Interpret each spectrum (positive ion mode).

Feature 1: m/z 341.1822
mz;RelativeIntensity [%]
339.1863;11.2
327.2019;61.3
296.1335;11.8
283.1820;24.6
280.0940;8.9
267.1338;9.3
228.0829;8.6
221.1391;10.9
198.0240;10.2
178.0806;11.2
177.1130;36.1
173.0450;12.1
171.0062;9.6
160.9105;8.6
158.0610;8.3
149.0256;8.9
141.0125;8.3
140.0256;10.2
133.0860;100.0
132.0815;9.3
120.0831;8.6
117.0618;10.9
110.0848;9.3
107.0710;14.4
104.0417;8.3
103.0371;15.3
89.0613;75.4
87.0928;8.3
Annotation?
Fragments with one fitting formula: 133.0860 C6H13O3+. Possible markers: 133.0860 (polyethylene glycol unit). No formula scored well. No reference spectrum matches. Retention 136 s.

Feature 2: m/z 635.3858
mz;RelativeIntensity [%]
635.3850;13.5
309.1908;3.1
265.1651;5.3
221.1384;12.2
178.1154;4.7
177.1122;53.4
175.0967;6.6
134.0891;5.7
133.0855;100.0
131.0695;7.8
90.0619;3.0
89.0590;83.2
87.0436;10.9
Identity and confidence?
[M+H]+ of C28H58O15, probably HO-PEG14-OH, OCCOCCOCCOCCOCCOCCOCCOCCOCCOCCOCCOCCOCCOCCO. Likely class: Organooxygen compounds. Retention 157 s.
Chance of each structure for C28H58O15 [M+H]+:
  HO-PEG14-OH, OCCOCCOCCOCCOCCOCCOCCOCCOCCOCCOCCOCCOCCOCCO 0.81
  other 0.19
Peaks:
  87.0436 = C4H7O2+
  89.0590 = C4H9O2+ (*CCOCCO)
  131.0695 = C6H11O3+
  133.0855 = C6H13O3+ (*CCOCCOCCO)
  221.1384 = C10H21O5+ (*CCOCCOCCOCCOCCO)
  635.3850 = C28H59O15+ precursor

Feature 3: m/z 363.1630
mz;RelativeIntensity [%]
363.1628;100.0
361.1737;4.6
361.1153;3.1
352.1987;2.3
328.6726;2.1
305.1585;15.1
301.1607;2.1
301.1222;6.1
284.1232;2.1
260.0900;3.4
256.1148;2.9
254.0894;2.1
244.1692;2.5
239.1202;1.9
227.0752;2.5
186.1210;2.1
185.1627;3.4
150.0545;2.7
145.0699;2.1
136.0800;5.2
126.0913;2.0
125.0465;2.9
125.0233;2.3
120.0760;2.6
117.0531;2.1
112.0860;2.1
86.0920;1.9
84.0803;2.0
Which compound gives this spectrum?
Fragments with one fitting formula: 126.0913 C7H12NO+, 125.0233 C6H5O3+, 112.0860 C5H10N3+, 84.0803 C5H10N+. No formula scored well. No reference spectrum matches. Retention 137 s.

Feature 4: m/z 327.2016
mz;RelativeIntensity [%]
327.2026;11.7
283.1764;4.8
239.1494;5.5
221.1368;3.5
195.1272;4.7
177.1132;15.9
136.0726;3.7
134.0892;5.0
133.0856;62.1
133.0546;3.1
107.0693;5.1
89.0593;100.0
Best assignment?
Tentatively heptaethylene glycol, OCCOCCOCCOCCOCCOCCOCCO (C14H30O8, [M+H]+). This scan alone may not settle the call. Retention 139 s.
Chance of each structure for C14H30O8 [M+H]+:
  heptaethylene glycol, OCCOCCOCCOCCOCCOCCOCCO 0.52
  other 0.48
Peaks:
  89.0593 = C4H9O2+
  107.0693 = C4H11O3+
  133.0856 = C6H13O3+
  327.2026 = C14H31O8+ precursor

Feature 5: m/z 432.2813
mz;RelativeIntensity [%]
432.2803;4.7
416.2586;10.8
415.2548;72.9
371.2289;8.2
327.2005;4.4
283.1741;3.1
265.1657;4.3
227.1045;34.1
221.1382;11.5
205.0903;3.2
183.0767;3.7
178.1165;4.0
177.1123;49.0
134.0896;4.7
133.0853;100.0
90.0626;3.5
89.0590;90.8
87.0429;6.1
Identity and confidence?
[M+NH4]+ of C18H38O10, probably Nonaethylene glycol, OCCOCCOCCOCCOCCOCCOCCOCCOCCO. Likely class: Organooxygen compounds. Retention 146 s.
Chance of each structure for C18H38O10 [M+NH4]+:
  Nonaethylene glycol, OCCOCCOCCOCCOCCOCCOCCOCCOCCO 0.85
  other 0.15
Peaks:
  87.0429 = C4H7O2+
  89.0590 = C4H9O2+ (*CCOCCO)
  133.0853 = C6H13O3+ (*CCOCCOCCO)
  221.1382 = C10H21O5+ (*CCOCCOCCOCCOCCO)
  227.1045 = C15H15O2+
  327.2005 = C14H31O8+ (*OCCOCCOCCOCCOCCOCCOCCO)
  432.2803 = C18H42NO10+ precursor

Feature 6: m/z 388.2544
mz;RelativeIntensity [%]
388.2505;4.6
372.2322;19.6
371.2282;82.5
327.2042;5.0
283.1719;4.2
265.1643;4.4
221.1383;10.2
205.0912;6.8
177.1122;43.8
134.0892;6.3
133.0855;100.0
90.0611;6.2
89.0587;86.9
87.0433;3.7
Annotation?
[M+NH4]+ of C16H34O9, probably Octaethylene glycol, OCCOCCOCCOCCOCCOCCOCCOCCO. This scan alone may not settle the call. Retention 142 s.
Chance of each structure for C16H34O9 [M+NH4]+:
  Octaethylene glycol, OCCOCCOCCOCCOCCOCCOCCOCCO 0.76
  other 0.24
Peaks:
  89.0587 = C4H9O2+ (*CCOCCO)
  133.0855 = C6H13O3+ (*CCOCCOCCO)
  177.1122 = C8H17O4+ (*CCOCCOCCOCCO)
  388.2505 = C16H38NO9+ precursor

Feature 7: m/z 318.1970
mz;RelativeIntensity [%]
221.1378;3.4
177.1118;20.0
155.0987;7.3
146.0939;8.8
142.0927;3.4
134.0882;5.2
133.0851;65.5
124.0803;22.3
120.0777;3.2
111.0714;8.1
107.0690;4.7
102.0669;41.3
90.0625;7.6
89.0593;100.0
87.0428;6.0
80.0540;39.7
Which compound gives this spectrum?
Fragments with one fitting formula: 89.0593 C4H9O2+, 87.0428 C4H7O2+. Possible markers: 89.0593 (polyethylene glycol unit). No formula scored well. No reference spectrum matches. Retention 157 s.

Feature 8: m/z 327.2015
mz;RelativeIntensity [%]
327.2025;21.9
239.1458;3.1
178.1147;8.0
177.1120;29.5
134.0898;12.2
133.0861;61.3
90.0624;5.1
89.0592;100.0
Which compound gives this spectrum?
Tentatively heptaethylene glycol, OCCOCCOCCOCCOCCOCCOCCO (C14H30O8, [M+H]+). This scan alone may not settle the call. Retention 138 s.
Chance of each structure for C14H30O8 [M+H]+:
  heptaethylene glycol, OCCOCCOCCOCCOCCOCCOCCO 0.52
  other 0.48
Peaks:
  89.0592 = C4H9O2+
  133.0861 = C6H13O3+
  177.1120 = C8H17O4+
  327.2025 = C14H31O8+ precursor

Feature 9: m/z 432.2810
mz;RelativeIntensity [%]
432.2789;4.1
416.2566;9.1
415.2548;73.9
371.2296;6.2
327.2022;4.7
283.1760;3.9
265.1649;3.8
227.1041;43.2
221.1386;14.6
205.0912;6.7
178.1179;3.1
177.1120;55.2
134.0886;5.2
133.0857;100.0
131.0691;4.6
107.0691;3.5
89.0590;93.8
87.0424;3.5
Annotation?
Tentatively Nonaethylene glycol, OCCOCCOCCOCCOCCOCCOCCOCCOCCO (C18H38O10, [M+NH4]+). Another ion of the same compound would help confirm this. Retention 147 s.
Peaks:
  89.0590 = C4H9O2+
  131.0691 = C6H11O3+
  133.0857 = C6H13O3+
  177.1120 = C8H17O4+
  432.2789 = C18H42NO10+ precursor

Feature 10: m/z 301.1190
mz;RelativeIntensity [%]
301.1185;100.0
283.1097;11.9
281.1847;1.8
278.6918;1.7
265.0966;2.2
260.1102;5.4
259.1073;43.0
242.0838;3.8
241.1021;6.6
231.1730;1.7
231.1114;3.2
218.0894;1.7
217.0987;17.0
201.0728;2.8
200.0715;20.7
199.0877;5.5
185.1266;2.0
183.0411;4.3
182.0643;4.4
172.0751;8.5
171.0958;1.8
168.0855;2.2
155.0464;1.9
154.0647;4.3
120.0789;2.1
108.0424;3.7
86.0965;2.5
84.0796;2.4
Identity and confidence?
Ion formula C16H17N2O4+; adduct and structure open. This scan alone may not settle the call. Retention 136 s.

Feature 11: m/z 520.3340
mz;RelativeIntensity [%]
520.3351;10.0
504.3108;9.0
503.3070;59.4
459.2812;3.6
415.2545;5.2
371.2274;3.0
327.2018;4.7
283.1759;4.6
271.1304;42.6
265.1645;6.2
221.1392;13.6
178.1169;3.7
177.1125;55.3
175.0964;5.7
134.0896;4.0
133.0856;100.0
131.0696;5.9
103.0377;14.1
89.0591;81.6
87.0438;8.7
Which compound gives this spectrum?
[M+NH4]+ of C22H46O12, probably undecaethylene glycol, OCCOCCOCCOCCOCCOCCOCCOCCOCCOCCOCCO. Likely class: Organooxygen compounds. Retention 152 s.
Chance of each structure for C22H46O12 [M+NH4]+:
  undecaethylene glycol, OCCOCCOCCOCCOCCOCCOCCOCCOCCOCCOCCO 0.83
  other 0.17
Peaks:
  87.0438 = C4H7O2+
  89.0591 = C4H9O2+ (*CCOCCO)
  103.0377 = C4H7O3+
  131.0696 = C6H11O3+
  133.0856 = C6H13O3+ (*CCOCCOCCO)
  175.0964 = C8H15O4+
  221.1392 = C13H19NO2+•
  265.1645 = C12H25O6+ (*CCOCCOCCOCCOCCOCCO)
  271.1304 = C17H19O3+
  520.3351 = C22H50NO12+ precursor

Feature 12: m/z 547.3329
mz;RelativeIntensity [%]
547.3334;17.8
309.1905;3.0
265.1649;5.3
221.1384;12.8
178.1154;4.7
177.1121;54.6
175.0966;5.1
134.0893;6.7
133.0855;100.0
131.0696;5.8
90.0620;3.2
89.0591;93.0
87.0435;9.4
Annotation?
[M+H]+ of C24H50O13, probably dodecaethylene glycol, OCCOCCOCCOCCOCCOCCOCCOCCOCCOCCOCCOCCO. Likely class: Organooxygen compounds. Retention 155 s.
Chance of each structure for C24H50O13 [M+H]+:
  dodecaethylene glycol, OCCOCCOCCOCCOCCOCCOCCOCCOCCOCCOCCOCCO 0.71
  other 0.29
Peaks:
  87.0435 = C4H7O2+
  89.0591 = C4H9O2+ (*CCOCCO)
  131.0696 = C6H11O3+
  133.0855 = C6H13O3+ (*CCOCCOCCO)
  175.0966 = C8H15O4+
  177.1121 = C8H17O4+ (*CCOCCOCCOCCO)
  221.1384 = C10H21O5+ (*CCOCCOCCOCCOCCO)
  547.3334 = C24H51O13+ precursor

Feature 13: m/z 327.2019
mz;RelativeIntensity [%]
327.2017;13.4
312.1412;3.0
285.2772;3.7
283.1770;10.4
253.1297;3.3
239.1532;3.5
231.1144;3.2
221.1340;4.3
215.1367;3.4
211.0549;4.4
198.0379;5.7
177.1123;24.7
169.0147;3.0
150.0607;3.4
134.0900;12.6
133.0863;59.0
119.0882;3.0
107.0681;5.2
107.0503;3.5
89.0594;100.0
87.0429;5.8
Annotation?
Ion formula probably C14H31O8+. This scan alone may not settle the call. Retention 137 s.

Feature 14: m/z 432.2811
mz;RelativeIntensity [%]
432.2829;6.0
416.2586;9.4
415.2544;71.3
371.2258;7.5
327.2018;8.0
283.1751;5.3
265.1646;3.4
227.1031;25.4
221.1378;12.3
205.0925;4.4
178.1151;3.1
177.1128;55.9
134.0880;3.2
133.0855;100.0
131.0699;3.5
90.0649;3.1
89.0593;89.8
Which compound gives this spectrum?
[M+NH4]+ of C18H38O10, probably Nonaethylene glycol, OCCOCCOCCOCCOCCOCCOCCOCCOCCO. Likely class: Organooxygen compounds. Retention 145 s.
Chance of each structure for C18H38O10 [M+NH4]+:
  Nonaethylene glycol, OCCOCCOCCOCCOCCOCCOCCOCCOCCO 0.86
  other 0.14
Peaks:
  89.0593 = C4H9O2+ (*CCOCCO)
  133.0855 = C6H13O3+ (*CCOCCOCCO)
  221.1378 = C10H21O5+ (*CCOCCOCCOCCOCCO)
  283.1751 = C12H27O7+ (*OCCOCCOCCOCCOCCOCCO)
  371.2258 = C16H35O9+ (*OCCOCCOCCOCCOCCOCCOCCOCCO)
  432.2829 = C18H42NO10+ precursor

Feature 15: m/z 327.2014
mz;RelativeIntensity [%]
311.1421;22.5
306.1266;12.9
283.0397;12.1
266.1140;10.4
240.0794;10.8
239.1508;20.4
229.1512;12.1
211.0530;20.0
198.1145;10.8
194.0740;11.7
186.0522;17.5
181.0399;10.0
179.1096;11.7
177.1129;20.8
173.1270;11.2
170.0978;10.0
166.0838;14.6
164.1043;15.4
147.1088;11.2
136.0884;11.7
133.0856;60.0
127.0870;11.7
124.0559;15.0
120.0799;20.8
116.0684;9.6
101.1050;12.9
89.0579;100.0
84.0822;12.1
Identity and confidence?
Fragments with one fitting formula: 133.0856 C6H13O3+, 120.0799 C8H10N+. Possible markers: 133.0856 (polyethylene glycol unit), 120.0799 (phenylalanine immonium). No formula scored well. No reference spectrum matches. Retention 140 s.

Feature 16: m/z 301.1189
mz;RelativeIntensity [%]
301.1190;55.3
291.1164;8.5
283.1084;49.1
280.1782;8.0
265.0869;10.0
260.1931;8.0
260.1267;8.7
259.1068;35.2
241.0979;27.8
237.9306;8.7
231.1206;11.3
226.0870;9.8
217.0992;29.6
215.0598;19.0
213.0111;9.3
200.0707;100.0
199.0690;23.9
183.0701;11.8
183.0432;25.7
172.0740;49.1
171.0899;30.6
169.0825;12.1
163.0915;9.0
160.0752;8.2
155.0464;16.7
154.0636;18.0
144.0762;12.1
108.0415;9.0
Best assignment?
Losses from the precursor: C2H2O to 259.1068. Fragments with one fitting formula: 171.0899 C11H11N2+. No formula scored well. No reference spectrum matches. Retention 137 s.

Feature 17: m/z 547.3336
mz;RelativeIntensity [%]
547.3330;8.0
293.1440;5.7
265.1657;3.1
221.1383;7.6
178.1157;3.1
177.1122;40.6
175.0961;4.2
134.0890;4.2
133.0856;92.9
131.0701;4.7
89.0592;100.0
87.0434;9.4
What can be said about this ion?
[M+H]+ of C24H50O13, probably dodecaethylene glycol, OCCOCCOCCOCCOCCOCCOCCOCCOCCOCCOCCOCCO. Likely class: Organooxygen compounds. Retention 153 s.
Chance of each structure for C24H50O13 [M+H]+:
  dodecaethylene glycol, OCCOCCOCCOCCOCCOCCOCCOCCOCCOCCOCCOCCO 0.70
  other 0.30
Peaks:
  87.0434 = C4H7O2+
  89.0592 = C4H9O2+ (*CCOCCO)
  131.0701 = C6H11O3+
  133.0856 = C6H13O3+ (*CCOCCOCCO)
  175.0961 = C8H15O4+
  177.1122 = C8H17O4+ (*CCOCCOCCOCCO)
  221.1383 = C10H21O5+ (*CCOCCOCCOCCOCCO)
  547.3330 = C24H51O13+ precursor

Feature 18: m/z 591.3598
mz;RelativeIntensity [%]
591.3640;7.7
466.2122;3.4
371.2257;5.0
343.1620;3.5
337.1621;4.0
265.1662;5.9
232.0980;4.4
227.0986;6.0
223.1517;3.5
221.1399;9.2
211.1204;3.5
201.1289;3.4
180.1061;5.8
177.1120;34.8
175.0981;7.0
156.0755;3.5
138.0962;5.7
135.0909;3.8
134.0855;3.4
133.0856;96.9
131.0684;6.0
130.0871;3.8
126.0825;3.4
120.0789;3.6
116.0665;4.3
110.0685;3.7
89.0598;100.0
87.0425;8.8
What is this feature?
[M+H]+ of C26H54O14, probably HO-PEG13-OH, OCCOCCOCCOCCOCCOCCOCCOCCOCCOCCOCCOCCOCCO. This scan alone may not settle the call. Retention 158 s.
Chance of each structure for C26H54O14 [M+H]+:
  HO-PEG13-OH, OCCOCCOCCOCCOCCOCCOCCOCCOCCOCCOCCOCCOCCO 0.87
  other 0.13
Peaks:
  89.0598 = C4H9O2+ (*CCOCCO)
  133.0856 = C6H13O3+ (*CCOCCOCCO)
  177.1120 = C8H17O4+ (*CCOCCOCCOCCO)
  371.2257 = C16H35O9+ (*OCCOCCOCCOCCOCCOCCOCCOCCO)

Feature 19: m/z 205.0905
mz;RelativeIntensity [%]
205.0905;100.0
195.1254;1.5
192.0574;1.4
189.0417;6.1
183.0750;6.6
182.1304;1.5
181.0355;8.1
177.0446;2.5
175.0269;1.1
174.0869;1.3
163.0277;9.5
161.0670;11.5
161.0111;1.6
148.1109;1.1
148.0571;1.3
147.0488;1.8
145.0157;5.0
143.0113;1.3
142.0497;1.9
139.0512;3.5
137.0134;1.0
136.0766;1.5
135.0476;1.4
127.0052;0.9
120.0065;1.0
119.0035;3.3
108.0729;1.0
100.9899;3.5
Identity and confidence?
No formula scored well. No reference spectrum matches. Retention 140 s.

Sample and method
Species: Homo sapiens
Mass spectrometer: maXis
Sample: clinical group: liver cirrhosis; extract: methanol-water (1:1); method: reverse phase C18, ESI positive, maXis II; material: feces
Data set: twin study
